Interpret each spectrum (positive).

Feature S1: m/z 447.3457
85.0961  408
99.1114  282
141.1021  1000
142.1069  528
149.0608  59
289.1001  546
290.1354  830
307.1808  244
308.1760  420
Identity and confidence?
Ion formula probably C28H47O4+. A better scan would help confirm this. Much of the strong signal is not assigned to this ion. Retention time: 15.0 min.

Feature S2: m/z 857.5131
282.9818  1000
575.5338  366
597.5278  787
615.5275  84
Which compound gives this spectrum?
Ion C43H79NaO13P+, likely [M+Na]+ of C43H79O13P; structure open. Likely class: Glycerophospholipids. A better scan would help confirm this. (p = 0.76). Retention time: 15.2 min.
Peaks: m/z 282.9818 C5H9NaO10P+

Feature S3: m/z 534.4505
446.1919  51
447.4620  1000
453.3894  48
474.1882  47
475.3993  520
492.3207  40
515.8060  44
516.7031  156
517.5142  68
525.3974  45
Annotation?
Ion formula probably C33H60NO4+. A better scan would help confirm this. Much of the strong signal is not assigned to this ion. Retention time: 15.2 min.

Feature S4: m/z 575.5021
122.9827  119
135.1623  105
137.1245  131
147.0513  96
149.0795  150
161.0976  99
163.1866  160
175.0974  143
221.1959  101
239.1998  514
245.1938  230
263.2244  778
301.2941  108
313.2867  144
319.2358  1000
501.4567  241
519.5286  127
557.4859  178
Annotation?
Ion formula probably C37H67O4+. A better scan would help confirm this. Much of the strong signal is not assigned to this ion. Retention time: 15.2 min.

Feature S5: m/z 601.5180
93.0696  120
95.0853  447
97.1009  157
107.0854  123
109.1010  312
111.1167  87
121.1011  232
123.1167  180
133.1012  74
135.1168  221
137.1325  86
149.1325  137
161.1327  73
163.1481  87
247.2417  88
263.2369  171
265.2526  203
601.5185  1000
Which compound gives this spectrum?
Ion C39H69O4+, likely [M+H-H2O]+ of C39H70O5; structure open. (p = 0.84). Retention time: 15.3 min.
Peaks: m/z 601.5185 precursor; m/z 265.2526 C18H33O+; m/z 263.2369 C18H31O+; m/z 247.2417 C18H31+; m/z 163.1481 C12H19+; m/z 161.1327 C12H17+; m/z 149.1325 C11H17+; m/z 137.1325 C10H17+; m/z 135.1168 C10H15+; m/z 133.1012 C10H13+; m/z 123.1167 C9H15+; m/z 121.1011 C9H13+; m/z 111.1167 C8H15+; m/z 109.1010 C8H13+; m/z 107.0854 C8H11+; m/z 97.1009 C7H13+; m/z 95.0853 C7H11+; m/z 93.0696 C7H9+

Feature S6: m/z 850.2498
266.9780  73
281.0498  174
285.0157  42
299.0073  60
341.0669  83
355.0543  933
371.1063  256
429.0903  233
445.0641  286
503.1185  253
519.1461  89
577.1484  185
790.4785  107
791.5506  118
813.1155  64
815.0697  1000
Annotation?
Likely siloxane background ion. A better scan would help confirm this. (p = 0.93). Retention time: 15.6 min.

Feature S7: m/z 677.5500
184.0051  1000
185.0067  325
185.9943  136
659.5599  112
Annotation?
Likely inorganic or metal-containing ion. A better scan would help confirm this. (p = 0.69). Retention time: 15.8 min.

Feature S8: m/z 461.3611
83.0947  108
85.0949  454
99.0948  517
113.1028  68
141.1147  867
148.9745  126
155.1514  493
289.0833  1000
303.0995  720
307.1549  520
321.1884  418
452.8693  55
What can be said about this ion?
The ion is C29H49O4+. A better scan would help confirm this. Much of the strong signal is not assigned to this ion. Retention time: 16.0 min.

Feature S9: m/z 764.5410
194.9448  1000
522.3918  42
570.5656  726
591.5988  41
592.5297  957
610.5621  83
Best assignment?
Ion formula probably C40H79NO10P+. A better scan would help confirm this. Retention time: 16.0 min.

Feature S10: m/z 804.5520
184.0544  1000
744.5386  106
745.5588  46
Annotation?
Ion formula probably C46H79NO8P+. A better scan would help confirm this. Much of the strong signal is not assigned to this ion. Retention time: 16.2 min.

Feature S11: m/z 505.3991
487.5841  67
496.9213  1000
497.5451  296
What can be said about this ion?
Ion formula probably C30H53N2O4+. A better scan would help confirm this. Much of the strong signal is not assigned to this ion. Retention time: 16.4 min.

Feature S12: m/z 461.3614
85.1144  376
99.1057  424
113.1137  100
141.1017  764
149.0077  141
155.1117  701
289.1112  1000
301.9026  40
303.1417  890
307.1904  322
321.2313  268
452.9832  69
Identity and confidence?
Ion formula probably C29H49O4+. A better scan would help confirm this. Much of the strong signal is not assigned to this ion. Retention time: 16.6 min.

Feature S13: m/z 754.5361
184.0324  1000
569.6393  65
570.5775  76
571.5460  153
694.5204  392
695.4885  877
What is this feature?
Ion formula probably C42H77NO8P+. Another ion of the same compound would help confirm this. (p = 0.79). Retention time: 16.6 min.
Peaks: m/z 695.4885 C39H70NO7P+•; m/z 694.5204 C40H73NO6P+; m/z 571.5460 C39H71O2+

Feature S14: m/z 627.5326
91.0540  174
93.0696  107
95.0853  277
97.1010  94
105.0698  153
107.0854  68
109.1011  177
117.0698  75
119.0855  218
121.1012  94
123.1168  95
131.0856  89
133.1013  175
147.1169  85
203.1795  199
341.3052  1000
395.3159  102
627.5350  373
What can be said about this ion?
Ion formula probably C41H71O4+. Retention time: 16.8 min.
Peaks: m/z 627.5350 precursor; m/z 395.3159 C24H43O4+; m/z 341.3052 C21H41O3+; m/z 203.1795 C15H23+; m/z 147.1169 C11H15+; m/z 133.1013 C10H13+; m/z 131.0856 C10H11+; m/z 123.1168 C9H15+; m/z 121.1012 C9H13+; m/z 119.0855 C9H11+; m/z 117.0698 C9H9+; m/z 109.1011 C8H13+; m/z 107.0854 C8H11+; m/z 105.0698 C8H9+; m/z 97.1010 C7H13+; m/z 95.0853 C7H11+; m/z 93.0696 C7H9+; m/z 91.0540 C7H7+

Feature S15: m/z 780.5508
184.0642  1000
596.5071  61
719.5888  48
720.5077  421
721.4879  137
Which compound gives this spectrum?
Ion formula probably C44H79NO8P+. Likely class: Glycerophospholipids. (p = 0.85). Retention time: 17.0 min.
Peaks: m/z 720.5077 C42H73O7P+•

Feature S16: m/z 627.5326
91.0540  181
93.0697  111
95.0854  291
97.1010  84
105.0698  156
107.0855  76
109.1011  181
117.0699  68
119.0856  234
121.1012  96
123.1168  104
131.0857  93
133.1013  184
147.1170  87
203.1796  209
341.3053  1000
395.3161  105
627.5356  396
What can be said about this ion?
Ion formula probably C41H71O4+. Retention time: 17.1 min.
Peaks: m/z 627.5356 precursor; m/z 395.3161 C24H43O4+; m/z 341.3053 C21H41O3+; m/z 203.1796 C15H23+; m/z 147.1170 C11H15+; m/z 133.1013 C10H13+; m/z 131.0857 C10H11+; m/z 123.1168 C9H15+; m/z 121.1012 C9H13+; m/z 119.0856 C9H11+; m/z 117.0699 C9H9+; m/z 109.1011 C8H13+; m/z 107.0855 C8H11+; m/z 105.0698 C8H9+; m/z 97.1010 C7H13+; m/z 95.0854 C7H11+; m/z 93.0697 C7H9+; m/z 91.0540 C7H7+

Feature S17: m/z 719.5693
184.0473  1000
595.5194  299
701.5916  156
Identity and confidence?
A weak lead: SM 34:1;O3, C39H79N2O7P, [M+H]+. A better scan would help confirm this. (p = 0.69). Retention time: 17.4 min.
Peaks: m/z 184.0473 C7H8N2O4+•

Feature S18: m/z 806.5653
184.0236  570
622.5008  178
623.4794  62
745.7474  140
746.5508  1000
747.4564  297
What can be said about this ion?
Ion formula probably C46H81NO8P+. A better scan would help confirm this. (p = 0.67). Retention time: 17.4 min.
Peaks: m/z 746.5508 C44H77NO6P+; m/z 184.0236 C7H6NO5+

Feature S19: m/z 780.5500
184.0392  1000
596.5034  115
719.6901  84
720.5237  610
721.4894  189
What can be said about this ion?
A weak lead: PC 36:5, C44H78NO8P, [M+H]+. A better scan would help confirm this. (p = 0.60). Retention time: 17.5 min.
Peaks: m/z 184.0392 C11H6NO2+

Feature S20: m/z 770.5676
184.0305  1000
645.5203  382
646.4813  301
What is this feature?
Ion formula probably C43H81NO8P+. Likely class: Glycerophospholipids. (p = 0.90). Retention time: 18.0 min.
Peaks: m/z 646.4813 C35H69NO7P+; m/z 645.5203 C37H74O6P+

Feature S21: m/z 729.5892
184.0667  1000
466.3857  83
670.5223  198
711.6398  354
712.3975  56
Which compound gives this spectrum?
Ion formula probably C41H82N2O6P+. A better scan would help confirm this. Retention time: 18.4 min.

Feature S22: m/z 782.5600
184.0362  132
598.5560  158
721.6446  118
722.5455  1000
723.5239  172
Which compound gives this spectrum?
A weak lead: PC 34:1, C42H82NO8P, [M+Na]+. A better scan would help confirm this. (p = 0.55). Retention time: 18.8 min.
Peaks: m/z 722.5455 C40H78NNaO6P+

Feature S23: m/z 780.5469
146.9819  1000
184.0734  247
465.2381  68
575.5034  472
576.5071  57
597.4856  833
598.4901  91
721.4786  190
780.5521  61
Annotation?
Ion C42H80NNaO8P+, likely [M+Na]+ of C42H80NO8P; structure open. Likely class: Glycerophospholipids. (p = 0.83). Retention time: 19.0 min.
Peaks: m/z 780.5521 precursor; m/z 721.4786 C39H71NaO8P+; m/z 465.2381 C23H39NaO6P+; m/z 146.9819 C2H5NaO4P+

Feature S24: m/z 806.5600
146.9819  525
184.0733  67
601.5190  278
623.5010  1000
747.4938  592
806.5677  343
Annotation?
Ion formula probably C44H82NNaO8P+. Likely class: Glycerophospholipids. A better scan would help confirm this. (p = 0.72). Retention time: 19.0 min.
Peaks: m/z 806.5677 precursor; m/z 747.4938 C41H73NaO8P+; m/z 146.9819 C2H5NaO4P+

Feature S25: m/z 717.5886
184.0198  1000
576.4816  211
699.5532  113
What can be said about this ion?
Ion formula probably C40H82N2O6P+. A better scan would help confirm this. Retention time: 19.2 min.

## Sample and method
Instrument: LTQ Velos ETD
Run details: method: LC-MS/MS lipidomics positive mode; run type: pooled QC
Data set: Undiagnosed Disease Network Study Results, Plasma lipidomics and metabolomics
